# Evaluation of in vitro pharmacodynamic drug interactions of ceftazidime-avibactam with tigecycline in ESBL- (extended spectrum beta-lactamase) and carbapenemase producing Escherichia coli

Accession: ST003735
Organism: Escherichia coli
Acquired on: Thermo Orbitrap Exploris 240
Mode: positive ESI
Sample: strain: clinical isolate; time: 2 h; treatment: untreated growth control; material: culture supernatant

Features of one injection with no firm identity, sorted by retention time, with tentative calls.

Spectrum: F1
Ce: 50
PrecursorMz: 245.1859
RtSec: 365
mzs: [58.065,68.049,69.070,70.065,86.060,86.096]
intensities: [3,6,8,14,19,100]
[M+H]+ of C12H24N2O3; a weak lead is H-Leu-Ile-OH, CCC(C)C(NC(=O)C(N)CC(C)C)C(=O)O or something close to it.
Peak assignments: m/z 68.049 C4H6N+; m/z 69.070 C5H9+; m/z 70.065 C4H8N+; m/z 86.060 C4H8NO+; m/z 86.096 C5H12N+

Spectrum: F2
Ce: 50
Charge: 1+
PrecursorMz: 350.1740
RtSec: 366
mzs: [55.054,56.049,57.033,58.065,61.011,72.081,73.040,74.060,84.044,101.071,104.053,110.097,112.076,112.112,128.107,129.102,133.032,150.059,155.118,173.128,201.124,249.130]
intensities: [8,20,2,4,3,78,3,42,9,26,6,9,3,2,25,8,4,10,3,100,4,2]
[M+H]+ of C14H27N3O5S; a weak lead is Thr-Val-Met, CSCCC(NC(=O)C(NC(=O)C(N)C(C)O)C(C)C)C(=O)O or something close to it.
Peak assignments: m/z 55.054 C4H7+; m/z 56.049 C3H6N+; m/z 58.065 C3H8N+; m/z 72.081 C4H10N+; m/z 74.060 C3H8NO+; m/z 84.044 C4H6NO+; m/z 101.071 C4H9N2O+; m/z 104.053 C4H10NS+; m/z 110.097 C7H12N+; m/z 128.107 C7H14NO+; m/z 129.102 C6H13N2O+; m/z 150.059 C5H12NO2S+; m/z 173.128 C8H17N2O2+
Ranked candidates for C14H27N3O5S [M+H]+: 0.68 Thr-Val-Met, CSCCC(NC(=O)C(NC(=O)C(N)C(C)O)C(C)C)C(=O)O; 0.05 Val-Thr-Met, CSCCC(NC(=O)C(NC(=O)C(N)C(C)C)C(C)O)C(=O)O; 0.27 none of these

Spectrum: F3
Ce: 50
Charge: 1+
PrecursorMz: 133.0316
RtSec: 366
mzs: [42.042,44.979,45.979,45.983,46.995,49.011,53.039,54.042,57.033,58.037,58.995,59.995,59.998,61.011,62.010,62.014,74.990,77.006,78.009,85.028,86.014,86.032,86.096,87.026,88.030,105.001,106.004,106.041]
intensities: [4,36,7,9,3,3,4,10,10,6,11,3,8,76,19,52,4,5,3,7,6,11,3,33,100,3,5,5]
Best ion formula, uncertain: C5H9O2S+.

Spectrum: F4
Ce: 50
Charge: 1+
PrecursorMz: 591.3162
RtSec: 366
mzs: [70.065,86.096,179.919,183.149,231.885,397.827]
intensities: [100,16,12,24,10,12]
Fragments with one fitting formula: 86.096 C5H12N+, 70.065 C4H8N+. Commonly read as 86.096 (leucine or isoleucine immonium), 70.065 (proline immonium), though other structures fit. No formula scored well. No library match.

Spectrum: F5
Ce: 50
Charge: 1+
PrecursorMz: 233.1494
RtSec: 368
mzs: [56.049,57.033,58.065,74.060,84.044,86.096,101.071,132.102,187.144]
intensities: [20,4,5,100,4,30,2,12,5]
C10H21N2O4+; most likely C10H20N2O4 as [M+H]+. No structure assigned.
Peak assignments: m/z 56.049 C3H6N+; m/z 57.033 C3H5O+; m/z 58.065 C3H8N+; m/z 74.060 C3H8NO+; m/z 84.044 C4H6NO+; m/z 86.096 C5H12N+; m/z 132.102 C6H14NO2+; m/z 187.144 C9H19N2O2+ loss of CH2O2
Ranked candidates for C10H20N2O4 [M+H]+: 0.30 Threonylleucine, CC(C)CC(NC(=O)C(N)C(C)O)C(=O)O; 0.10 Thr-Ile, CCC(C)C(NC(=O)C(N)C(C)O)C(=O)O; 0.60 none of these

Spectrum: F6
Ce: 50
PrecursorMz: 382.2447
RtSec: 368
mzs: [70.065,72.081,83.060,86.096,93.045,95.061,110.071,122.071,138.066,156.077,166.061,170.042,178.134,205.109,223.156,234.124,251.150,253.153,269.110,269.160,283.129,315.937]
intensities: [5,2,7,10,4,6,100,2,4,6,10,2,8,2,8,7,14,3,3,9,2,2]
[M+H]+ of C18H31N5O4; a weak lead is CCC(C)C(N)C(=O)NC(Cc1cnc[nH]1)C(=O)NC(CC(C)C)C(=O)O or something close to it.
Peak assignments: m/z 70.065 C4H8N+; m/z 83.060 C4H7N2+; m/z 86.096 C5H12N+; m/z 95.061 C5H7N2+; m/z 110.071 C5H8N3+; m/z 156.077 C6H10N3O2+; m/z 166.061 C7H8N3O2+; m/z 178.134 C10H16N3+; m/z 223.156 C11H19N4O+; m/z 234.124 C12H16N3O2+; m/z 251.150 C12H19N4O2+; m/z 269.160 C12H21N4O3+
Ranked candidates for C18H31N5O4 [M+H]+: 0.15 CC(C)CC(N)C(=O)NC(Cc1cnc[nH]1)C(=O)NC(CC(C)C)C(=O)O; 0.09 CCC(C)C(NC(=O)C(Cc1cnc[nH]1)NC(=O)C(N)CC(C)C)C(=O)O; 0.05 CCC(C)C(N)C(=O)NC(Cc1cnc[nH]1)C(=O)NC(CC(C)C)C(=O)O; 0.04 CCC(C)C(N)C(=O)NC(Cc1cnc[nH]1)C(=O)NC(C(=O)O)C(C)CC; 0.67 none of these

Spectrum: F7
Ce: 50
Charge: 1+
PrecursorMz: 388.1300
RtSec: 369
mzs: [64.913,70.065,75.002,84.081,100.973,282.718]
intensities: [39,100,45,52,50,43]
[M+K]+ of C14H27N3O5S; a weak lead is Thr-Val-Met, CSCCC(NC(=O)C(NC(=O)C(N)C(C)O)C(C)C)C(=O)O or something close to it. Another ion of the same compound would help confirm this.
Peak assignments: m/z 70.065 C4H8N+; m/z 84.081 C5H10N+

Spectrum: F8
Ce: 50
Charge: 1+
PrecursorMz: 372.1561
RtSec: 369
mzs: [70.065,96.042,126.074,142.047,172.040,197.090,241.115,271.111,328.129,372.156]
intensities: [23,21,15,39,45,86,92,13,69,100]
[M+Na]+ of C14H27N3O5S; a weak lead is Thr-Val-Met, CSCCC(NC(=O)C(NC(=O)C(N)C(C)O)C(C)C)C(=O)O or something close to it.
Peak assignments: m/z 70.065 C4H8N+; m/z 96.042 C3H7NNaO+; m/z 142.047 C4H9NNaO3+; m/z 197.090 C7H14N2NaO3+; m/z 241.115 C9H18N2NaO4+; m/z 271.111 C12H19N2O3S+; m/z 328.129 C12H23N3NaO4S+ loss of C2H4O; m/z 372.156 precursor
Ranked candidates for C14H27N3O5S [M+Na]+: 0.58 Thr-Val-Met, CSCCC(NC(=O)C(NC(=O)C(N)C(C)O)C(C)C)C(=O)O; 0.42 none of these

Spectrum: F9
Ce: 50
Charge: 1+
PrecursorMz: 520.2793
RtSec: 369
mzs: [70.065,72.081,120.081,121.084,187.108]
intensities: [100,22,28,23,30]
Fragments with one fitting formula: 120.081 C8H10N+, 72.081 C4H10N+, 70.065 C4H8N+. Commonly read as 120.081 (phenylalanine immonium), 70.065 (proline immonium), though other structures fit. Formula candidates: C30H38N3O5+ 0.12. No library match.

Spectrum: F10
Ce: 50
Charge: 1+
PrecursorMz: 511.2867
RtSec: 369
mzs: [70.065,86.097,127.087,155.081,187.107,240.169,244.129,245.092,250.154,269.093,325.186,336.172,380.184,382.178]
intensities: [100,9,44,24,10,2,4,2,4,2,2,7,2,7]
Best ion formula, uncertain: C23H39N6O7+.
Peak assignments: m/z 70.065 C4H8N+; m/z 86.097 C5H12N+; m/z 127.087 C6H11N2O+; m/z 155.081 C7H11N2O2+; m/z 187.107 C8H15N2O3+; m/z 250.154 C13H20N3O2+
Ranked candidates for C23H38N6O7 [M+H]+: 0.10 CC(C)CC(NC(=O)C1CCCN1C(=O)CN)C(=O)NCC(=O)N1CCCC1C(=O)NC(C)C(=O)O (in silico); 0.90 none of these

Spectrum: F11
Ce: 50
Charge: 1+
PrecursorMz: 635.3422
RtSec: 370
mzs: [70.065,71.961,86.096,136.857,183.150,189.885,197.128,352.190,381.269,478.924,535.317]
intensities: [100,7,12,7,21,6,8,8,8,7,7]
Fragments with one fitting formula: 86.096 C5H12N+, 70.065 C4H8N+. Commonly read as 70.065 (proline immonium), though other structures fit. No formula scored well. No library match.

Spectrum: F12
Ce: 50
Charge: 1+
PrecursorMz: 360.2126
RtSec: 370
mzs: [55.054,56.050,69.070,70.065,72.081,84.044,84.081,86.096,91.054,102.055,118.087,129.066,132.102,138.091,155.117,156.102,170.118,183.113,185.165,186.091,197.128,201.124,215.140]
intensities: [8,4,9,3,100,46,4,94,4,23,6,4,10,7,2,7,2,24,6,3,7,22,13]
[M+H]+ of C16H29N3O6; a weak lead is Glu-Val-Leu, CC(C)CC(NC(=O)C(NC(=O)C(N)CCC(=O)O)C(C)C)C(=O)O or something close to it.
Peak assignments: m/z 55.054 C4H7+; m/z 56.050 C3H6N+; m/z 69.070 C5H9+; m/z 72.081 C4H10N+; m/z 84.044 C4H6NO+; m/z 86.096 C5H12N+; m/z 102.055 C4H8NO2+; m/z 118.087 C5H12NO2+; m/z 129.066 C5H9N2O2+; m/z 132.102 C6H14NO2+; m/z 138.091 C8H12NO+; m/z 156.102 C8H14NO2+; m/z 183.113 C9H15N2O2+; m/z 185.165 C10H21N2O+; m/z 197.128 C10H17N2O2+; m/z 201.124 C9H17N2O3+; m/z 215.140 C10H19N2O3+
Ranked candidates for C16H29N3O6 [M+H]+: 0.30 Glu-Val-Ile, CCC(C)C(NC(=O)C(NC(=O)C(N)CCC(=O)O)C(C)C)C(=O)O; 0.10 Glu-Val-Leu, CC(C)CC(NC(=O)C(NC(=O)C(N)CCC(=O)O)C(C)C)C(=O)O; 0.60 none of these

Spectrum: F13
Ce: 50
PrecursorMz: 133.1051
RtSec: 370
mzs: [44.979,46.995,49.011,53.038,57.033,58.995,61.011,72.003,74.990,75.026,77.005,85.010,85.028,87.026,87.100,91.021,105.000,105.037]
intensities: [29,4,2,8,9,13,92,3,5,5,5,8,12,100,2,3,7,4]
Ion formula C6H14NO2+; adduct and structure open. What was isolated is the M+1 isotope of that ion. The spectrum may be mixed.

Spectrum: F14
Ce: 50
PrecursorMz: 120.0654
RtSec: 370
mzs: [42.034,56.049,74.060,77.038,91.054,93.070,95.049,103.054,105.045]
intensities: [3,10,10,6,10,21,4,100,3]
Ion formula C4H10NO3+; adduct and structure open. The spectrum may be mixed.

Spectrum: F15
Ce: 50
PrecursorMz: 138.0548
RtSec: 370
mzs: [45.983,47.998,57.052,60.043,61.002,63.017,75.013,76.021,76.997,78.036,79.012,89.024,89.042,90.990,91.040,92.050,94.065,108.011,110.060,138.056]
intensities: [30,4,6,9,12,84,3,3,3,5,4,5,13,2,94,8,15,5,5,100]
Ion formula C7H8NO2+; adduct and structure open. Much of the strong signal is not assigned to this ion. The spectrum may be mixed.

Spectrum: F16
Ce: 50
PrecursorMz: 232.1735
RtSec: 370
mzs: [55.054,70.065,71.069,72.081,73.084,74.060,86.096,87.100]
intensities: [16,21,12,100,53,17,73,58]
[M+H]+ of C11H22N2O3; a weak lead is ValylIsoleucine, CCC(C)C(NC(=O)C(N)C(C)C)C(=O)O or something close to it. What was isolated is the M+1 isotope of that ion.

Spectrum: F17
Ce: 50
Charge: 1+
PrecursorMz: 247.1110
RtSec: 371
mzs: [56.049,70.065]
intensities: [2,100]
Likely Methionylproline, CSCCC(N)C(=O)N1CCCC1C(=O)O or a close isomer (C10H18N2O3S, [M+H]+). Likely class: Carboxylic acids and derivatives.
Peak assignments: m/z 70.065 C4H8N+
Ranked candidates for C10H18N2O3S [M+H]+: 0.73 Methionylproline, CSCCC(N)C(=O)N1CCCC1C(=O)O; 0.04 Prolyl-Methionine, CSCCC(NC(=O)C1CCCN1)C(=O)O; 0.23 none of these

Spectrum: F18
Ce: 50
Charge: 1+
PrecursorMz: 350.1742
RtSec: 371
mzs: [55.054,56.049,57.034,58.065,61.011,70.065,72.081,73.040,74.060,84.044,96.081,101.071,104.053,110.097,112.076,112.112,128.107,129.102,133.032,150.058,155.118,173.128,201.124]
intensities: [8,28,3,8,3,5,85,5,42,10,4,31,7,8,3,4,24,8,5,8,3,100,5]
[M+H]+ of C14H27N3O5S; a weak lead is Thr-Val-Met, CSCCC(NC(=O)C(NC(=O)C(N)C(C)O)C(C)C)C(=O)O or something close to it.
Peak assignments: m/z 55.054 C4H7+; m/z 56.049 C3H6N+; m/z 58.065 C3H8N+; m/z 70.065 C4H8N+; m/z 72.081 C4H10N+; m/z 73.040 C2H5N2O+; m/z 74.060 C3H8NO+; m/z 84.044 C4H6NO+; m/z 101.071 C4H9N2O+; m/z 104.053 C4H10NS+; m/z 110.097 C7H12N+; m/z 112.112 C7H14N+; m/z 128.107 C7H14NO+; m/z 129.102 C6H13N2O+; m/z 133.032 C5H9O2S+; m/z 150.058 C5H12NO2S+; m/z 173.128 C8H17N2O2+; m/z 201.124 C9H17N2O3+
Ranked candidates for C14H27N3O5S [M+H]+: 0.67 Thr-Val-Met, CSCCC(NC(=O)C(NC(=O)C(N)C(C)O)C(C)C)C(=O)O; 0.05 Val-Thr-Met, CSCCC(NC(=O)C(NC(=O)C(N)C(C)C)C(C)O)C(=O)O; 0.28 none of these

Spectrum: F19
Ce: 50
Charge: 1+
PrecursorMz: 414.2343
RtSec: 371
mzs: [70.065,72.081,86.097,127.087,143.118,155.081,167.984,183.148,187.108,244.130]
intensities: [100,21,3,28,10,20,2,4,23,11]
[M+H]+ of C18H31N5O6; a weak lead is CC(N)C(=O)NC(C(=O)NCC(=O)N1CCCC1C(=O)NC(C)C(=O)O)C(C)C or something close to it.
Peak assignments: m/z 70.065 C4H8N+; m/z 72.081 C4H10N+; m/z 127.087 C6H11N2O+; m/z 143.118 C7H15N2O+; m/z 155.081 C7H11N2O2+; m/z 187.108 C8H15N2O3+
Ranked candidates for C18H31N5O6 [M+H]+: 0.39 CC(N)C(=O)NC(C(=O)NCC(=O)N1CCCC1C(=O)NC(C)C(=O)O)C(C)C; 0.03 CC(NC(=O)C1CCCN1C(=O)CNC(=O)C(C)NC(=O)C(N)C(C)C)C(=O)O (in silico); 0.58 none of these
